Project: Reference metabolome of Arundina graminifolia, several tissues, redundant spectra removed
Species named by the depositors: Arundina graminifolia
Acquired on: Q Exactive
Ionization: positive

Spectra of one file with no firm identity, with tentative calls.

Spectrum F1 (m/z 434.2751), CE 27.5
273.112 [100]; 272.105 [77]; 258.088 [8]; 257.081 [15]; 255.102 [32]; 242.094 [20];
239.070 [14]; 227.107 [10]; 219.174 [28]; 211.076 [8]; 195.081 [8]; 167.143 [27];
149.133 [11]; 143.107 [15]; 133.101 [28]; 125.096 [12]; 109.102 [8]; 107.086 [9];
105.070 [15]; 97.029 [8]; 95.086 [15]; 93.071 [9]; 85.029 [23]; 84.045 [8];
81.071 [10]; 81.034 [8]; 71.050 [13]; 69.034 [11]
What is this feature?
Low-mass fragments fit 167.143 C11H19O+, 149.133 C11H17+, 143.107 C8H15O2+, 133.101 C10H13+, 125.096 C8H13O+, 109.102 C8H13+, 107.086 C8H11+, 105.070 C8H9+, 97.029 C5H5O2+, 93.071 C7H9+, 85.029 C4H5O2+, 84.045 C4H6NO+.

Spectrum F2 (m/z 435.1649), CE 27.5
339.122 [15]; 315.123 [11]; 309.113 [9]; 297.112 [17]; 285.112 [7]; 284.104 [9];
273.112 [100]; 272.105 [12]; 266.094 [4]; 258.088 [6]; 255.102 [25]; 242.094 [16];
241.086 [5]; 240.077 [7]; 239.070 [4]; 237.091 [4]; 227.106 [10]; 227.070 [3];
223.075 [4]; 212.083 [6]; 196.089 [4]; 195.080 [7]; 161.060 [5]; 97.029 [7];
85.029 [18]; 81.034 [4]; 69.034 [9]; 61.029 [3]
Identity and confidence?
C22H27O9+; most likely C22H26O9 as [M+H]+. No structure assigned.

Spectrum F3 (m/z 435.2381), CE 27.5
435.237 [94] "precursor"; 259.206 [39] "C18H27O+"; 241.195 [20] "C18H25+"; 177.040 [20] "C6H9O6+"; 161.133 [26] "C12H17+"; 159.117 [19] "C12H15+";
149.133 [37] "C11H17+"; 147.117 [35] "C11H15+"; 145.101 [26] "C11H13+"; 141.018 [31] "C6H5O4+"; 135.117 [55] "C10H15+"; 133.101 [37] "C10H13+";
131.086 [22] "C10H11+"; 121.101 [52] "C9H13+"; 119.086 [53] "C9H11+"; 117.070 [20] "C9H9+"; 109.101 [20] "C8H13+"; 107.086 [54] "C8H11+";
105.070 [64] "C8H9+"; 95.086 [47] "C7H11+"; 95.013 [38] "C5H3O2+"; 93.071 [100] "C7H9+"; 91.055 [80] "C7H7+"; 85.029 [18] "C4H5O2+";
81.071 [63] "C6H9+"; 79.055 [71] "C6H7+"; 69.071 [16] "C5H9+"; 67.055 [48] "C5H7+"
Which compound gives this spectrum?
Tentative composition C24H35O7+.

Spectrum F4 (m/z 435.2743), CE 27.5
235.205 [7]; 217.195 [7] "C16H25+"; 171.044 [35] "C11H7O2+"; 165.055 [7] "C9H9O3+"; 161.060 [45] "C10H9O2+"; 147.044 [54] "C9H7O2+";
143.049 [11] "C10H7O+"; 133.101 [6] "C10H13+"; 133.065 [10] "C9H9O+"; 127.039 [62] "C6H7O3+"; 119.086 [7] "C9H11+"; 119.049 [20] "C8H7O+";
117.070 [14] "C9H9+"; 115.054 [12] "C9H7+"; 109.029 [26] "C6H5O2+"; 107.050 [6] "C7H7O+"; 105.070 [10] "C8H9+"; 97.102 [8] "C7H13+";
95.086 [13] "C7H11+"; 93.070 [9] "C7H9+"; 91.055 [100] "C7H7+"; 85.029 [25] "C4H5O2+"; 81.071 [12] "C6H9+"; 81.034 [33] "C5H5O+";
69.071 [10] "C5H9+"; 69.034 [7] "C4H5O+"; 67.055 [7] "C5H7+"; 55.055 [6] "C4H7+"
What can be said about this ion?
Tentative composition C25H39O6+.

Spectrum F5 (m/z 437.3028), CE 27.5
437.303 [100] "precursor"; 419.291 [2]; 321.228 [1]; 279.231 [1] "C16H32NaO2+"; 239.149 [1]; 175.045 [1];
171.149 [1]; 155.126 [1]; 154.122 [1]; 147.117 [1] "C11H15+"; 145.102 [1] "C11H13+"; 135.081 [1] "C9H11O+";
133.102 [1] "C10H13+"; 123.117 [1] "C9H15+"; 121.101 [1] "C9H13+"; 119.086 [1] "C9H11+"; 109.101 [1] "C8H13+"; 107.086 [1] "C8H11+";
105.070 [1] "C8H9+"; 95.086 [2] "C7H11+"; 93.071 [1] "C7H9+"; 91.055 [1] "C7H7+"; 89.060 [2]; 81.071 [3] "C6H9+";
79.055 [1] "C6H7+"; 69.071 [1] "C5H9+"; 67.055 [2] "C5H7+"; 55.055 [1] "C4H7+"
Identity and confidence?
Tentative composition C27H42NaO3+.

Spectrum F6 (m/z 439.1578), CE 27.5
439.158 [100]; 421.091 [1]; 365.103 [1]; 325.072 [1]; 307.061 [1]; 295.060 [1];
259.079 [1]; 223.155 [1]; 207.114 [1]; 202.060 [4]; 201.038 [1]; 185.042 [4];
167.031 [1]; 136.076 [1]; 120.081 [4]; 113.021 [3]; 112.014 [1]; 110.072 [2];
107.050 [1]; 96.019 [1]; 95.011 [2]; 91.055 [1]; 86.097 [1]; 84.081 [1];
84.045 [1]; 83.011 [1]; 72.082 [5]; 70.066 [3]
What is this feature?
Low-mass fragments fit 136.076 C8H10NO+, 120.081 C8H10N+, 110.072 C5H8N3+, 107.050 C7H7O+, 86.097 C5H12N+, 84.081 C5H10N+, 84.045 C4H6NO+. Often a marker: 136.076 (tyrosine immonium), 120.081 (phenylalanine immonium), 110.072 (histidine immonium); isomers are possible.

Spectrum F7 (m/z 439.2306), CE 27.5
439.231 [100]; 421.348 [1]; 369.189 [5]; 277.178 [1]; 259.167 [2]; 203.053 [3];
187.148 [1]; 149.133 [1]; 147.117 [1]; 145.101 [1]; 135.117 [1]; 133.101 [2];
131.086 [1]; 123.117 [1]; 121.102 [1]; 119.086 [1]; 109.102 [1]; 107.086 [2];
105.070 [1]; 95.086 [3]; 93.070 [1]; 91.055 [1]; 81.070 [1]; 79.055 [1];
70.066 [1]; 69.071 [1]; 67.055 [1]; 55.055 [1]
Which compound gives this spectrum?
Neutral losses: C6H10O5 to 277.178, C6H12O6 to 259.167. Low-mass fragments fit 149.133 C11H17+, 147.117 C11H15+, 145.101 C11H13+, 135.117 C10H15+, 133.101 C10H13+, 131.086 C10H11+, 123.117 C9H15+, 121.102 C9H13+, 119.086 C9H11+, 109.102 C8H13+, 107.086 C8H11+, 105.070 C8H9+, 95.086 C7H11+, 93.070 C7H9+, 91.055 C7H7+, 81.070 C6H9+, 79.055 C6H7+. Often a marker: 91.055 (benzyl or tropylium); isomers are possible.

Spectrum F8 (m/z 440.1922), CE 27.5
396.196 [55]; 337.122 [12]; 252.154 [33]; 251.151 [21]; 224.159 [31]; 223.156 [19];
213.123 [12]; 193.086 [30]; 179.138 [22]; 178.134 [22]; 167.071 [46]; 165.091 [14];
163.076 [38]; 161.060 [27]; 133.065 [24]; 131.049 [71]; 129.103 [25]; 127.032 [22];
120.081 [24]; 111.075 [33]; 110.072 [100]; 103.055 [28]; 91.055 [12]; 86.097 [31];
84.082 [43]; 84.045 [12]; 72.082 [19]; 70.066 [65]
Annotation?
Low-mass fragments fit 167.071 C9H11O3+, 129.103 C6H13N2O+, 120.081 C8H10N+, 110.072 C5H8N3+, 103.055 C8H7+, 91.055 C7H7+, 86.097 C5H12N+, 84.045 C4H6NO+. Often a marker: 120.081 (phenylalanine immonium), 110.072 (histidine immonium), 86.097 (leucine or isoleucine immonium); isomers are possible.

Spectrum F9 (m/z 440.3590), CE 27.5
440.361 [6] "precursor"; 423.332 [17] "C22H47O7+"; 422.351 [6]; 283.177 [15] "C12H27O7+"; 273.244 [4]; 229.216 [8] "C14H29O2+";
185.190 [6] "C12H25O+"; 177.112 [17] "C8H17O4+"; 141.164 [5] "C10H21+"; 135.117 [4] "C10H15+"; 133.086 [47] "C6H13O3+"; 121.101 [4] "C9H13+";
119.086 [6] "C9H11+"; 109.102 [4]; 107.086 [7] "C8H11+"; 105.070 [6] "C8H9+"; 95.086 [7] "C7H11+"; 93.070 [4];
89.060 [100] "C4H9O2+"; 85.102 [33] "C6H13+"; 83.086 [5] "C6H11+"; 81.071 [5] "C6H9+"; 73.066 [9] "C4H9O+"; 71.086 [29] "C5H11+";
69.071 [5] "C5H9+"; 67.055 [4] "C5H7+"; 57.071 [35] "C4H9+"; 55.055 [4] "C4H7+"
What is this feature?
[M+NH4]+ of C22H46O7; a weak lead is CCCCCCCCCCOCCOCCOCCOCCOCCOCCO or something close to it.
Candidates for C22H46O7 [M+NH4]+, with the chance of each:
- CCCCCCCCCCOCCOCCOCCOCCOCCOCCO 62%
- CC(C)CCCCCCCOCCOCCOCCOCCOCCOCCO 6%
- not listed 32%

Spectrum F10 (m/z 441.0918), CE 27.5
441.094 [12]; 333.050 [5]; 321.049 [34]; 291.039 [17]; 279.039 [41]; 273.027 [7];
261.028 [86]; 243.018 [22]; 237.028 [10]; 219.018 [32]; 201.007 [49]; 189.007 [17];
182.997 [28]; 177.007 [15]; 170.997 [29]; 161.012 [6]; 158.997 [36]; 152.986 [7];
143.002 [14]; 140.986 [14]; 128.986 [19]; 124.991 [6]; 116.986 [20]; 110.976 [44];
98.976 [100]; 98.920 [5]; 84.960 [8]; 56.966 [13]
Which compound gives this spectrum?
Likely metal adduct ion.

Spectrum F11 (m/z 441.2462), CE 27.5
441.247 [100] "precursor"; 261.184 [3] "C15H26NaO2+"; 203.053 [5] "C6H12NaO6+"; 191.180 [3] "C14H23+"; 187.149 [2] "C14H19+"; 175.148 [3] "C13H19+";
173.133 [2] "C13H17+"; 161.133 [3] "C12H17+"; 159.117 [2] "C12H15+"; 149.133 [2] "C11H17+"; 147.117 [3] "C11H15+"; 145.101 [3] "C11H13+";
135.117 [4] "C10H15+"; 133.101 [5] "C10H13+"; 123.117 [2] "C9H15+"; 121.101 [5] "C9H13+"; 119.086 [6] "C9H11+"; 109.102 [7] "C8H13+";
107.086 [6] "C8H11+"; 105.071 [6] "C8H9+"; 95.086 [8] "C7H11+"; 93.071 [6] "C7H9+"; 91.055 [2] "C7H7+"; 81.071 [7] "C6H9+";
81.034 [2] "C5H5O+"; 79.055 [3] "C6H7+"; 69.071 [3] "C5H9+"; 67.055 [4] "C5H7+"
Best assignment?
Tentative composition C21H38NaO8+. This spectrum alone may not be enough to confirm it.

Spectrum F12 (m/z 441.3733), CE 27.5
441.380 [44]; 423.310 [100]; 349.274 [55]; 331.263 [41]; 191.180 [33] "C14H23+"; 189.164 [40] "C14H21+";
179.143 [48] "C12H19O+"; 161.133 [28] "C12H17+"; 147.117 [93] "C11H15+"; 145.101 [29] "C11H13+"; 143.107 [46] "C8H15O2+"; 135.117 [39] "C10H15+";
133.101 [73] "C10H13+"; 125.096 [32] "C8H13O+"; 123.081 [34] "C8H11O+"; 121.102 [51] "C9H13+"; 119.086 [52] "C9H11+"; 109.102 [49] "C8H13+";
107.086 [84] "C8H11+"; 105.070 [43] "C8H9+"; 99.081 [30] "C6H11O+"; 95.086 [84] "C7H11+"; 93.071 [56] "C7H9+"; 91.055 [27] "C7H7+";
81.071 [75] "C6H9+"; 79.055 [30] "C6H7+"; 69.071 [38] "C5H9+"; 67.055 [37] "C5H7+"
Annotation?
C30H49O2+; most likely C30H48O2 as [M+H]+. No structure assigned.
Candidates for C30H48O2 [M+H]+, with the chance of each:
- Soyaspongenol C, CC1(C)C=CC2(C)CCC3(C)C(=CCC4C5(C)CCC(O)C(C)(CO)C5CCC43C)C2C1 8%
- betulone, C=C(C)C1CCC2(CO)CCC3(C)C(CCC4C5(C)CCC(=O)C(C)(C)C5CCC43C)C12 8%
- allobetulone, CC1(C)CCC23CCC4(C)C(CCC5C6(C)CCC(=O)C(C)(C)C6CCC54C)C2C1OC3 6%
- not listed 78%

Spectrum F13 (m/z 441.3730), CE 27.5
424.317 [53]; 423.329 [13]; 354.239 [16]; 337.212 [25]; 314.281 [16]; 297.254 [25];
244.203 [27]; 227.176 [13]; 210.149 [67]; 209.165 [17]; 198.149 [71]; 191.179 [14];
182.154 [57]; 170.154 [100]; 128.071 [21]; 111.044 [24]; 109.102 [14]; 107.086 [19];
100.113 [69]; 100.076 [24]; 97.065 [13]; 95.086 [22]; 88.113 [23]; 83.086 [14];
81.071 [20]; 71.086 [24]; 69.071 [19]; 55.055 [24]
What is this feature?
Low-mass fragments fit 170.154 C10H20NO+, 128.071 C6H10NO2+, 111.044 C6H7O2+, 109.102 C8H13+, 107.086 C8H11+, 100.113 C6H14N+, 100.076 C5H10NO+, 97.065 C6H9O+, 95.086 C7H11+, 88.113 C5H14N+, 83.086 C6H11+, 81.071 C6H9+.

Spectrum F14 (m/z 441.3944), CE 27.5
441.395 [100] "precursor"; 423.383 [13] "C27H51O3+"; 349.347 [15] "C24H45O+"; 191.180 [8] "C14H23+"; 163.148 [9] "C12H19+"; 149.133 [12] "C11H17+";
135.117 [19] "C10H15+"; 123.117 [11] "C9H15+"; 121.102 [20] "C9H13+"; 119.086 [10] "C9H11+"; 111.117 [11] "C8H15+"; 111.081 [12] "C7H11O+";
109.102 [24] "C8H13+"; 107.086 [23] "C8H11+"; 97.102 [29] "C7H13+"; 97.065 [8] "C6H9O+"; 95.086 [43] "C7H11+"; 93.071 [21] "C7H9+";
85.102 [20] "C6H13+"; 83.086 [47] "C6H11+"; 81.071 [46] "C6H9+"; 79.055 [11] "C6H7+"; 71.086 [29] "C5H11+"; 69.071 [61] "C5H9+";
67.055 [23] "C5H7+"; 57.071 [48] "C4H9+"; 57.034 [19] "C3H5O+"; 55.055 [50] "C4H7+"
Best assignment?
A weak lead: MG 24:1, C27H52O4, [M+H]+.

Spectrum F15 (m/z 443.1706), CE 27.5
425.323 [9]; 383.149 [10]; 352.131 [12] "C21H20O5+•"; 351.124 [22] "C21H19O5+"; 340.130 [13]; 339.123 [85] "C20H19O5+";
319.097 [9]; 265.087 [11] "C17H13O3+"; 248.083 [9]; 239.091 [15] "C12H15O5+"; 219.081 [11] "C16H11O+"; 199.075 [13] "C13H11O2+";
187.076 [19] "C12H11O2+"; 175.076 [40] "C11H11O2+"; 170.154 [10]; 167.070 [100] "C9H11O3+"; 161.060 [9] "C10H9O2+"; 153.055 [10] "C8H9O3+";
151.076 [17] "C9H11O2+"; 133.065 [8] "C9H9O+"; 123.044 [9] "C7H7O2+"; 119.086 [9] "C9H11+"; 115.055 [9] "C9H7+"; 107.050 [9] "C7H7O+";
105.070 [17] "C8H9+"; 95.086 [8] "C7H11+"; 91.055 [15] "C7H7+"; 79.055 [8] "C6H7+"
Annotation?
C24H27O8+; most likely C24H26O8 as [M+H]+. No structure assigned.
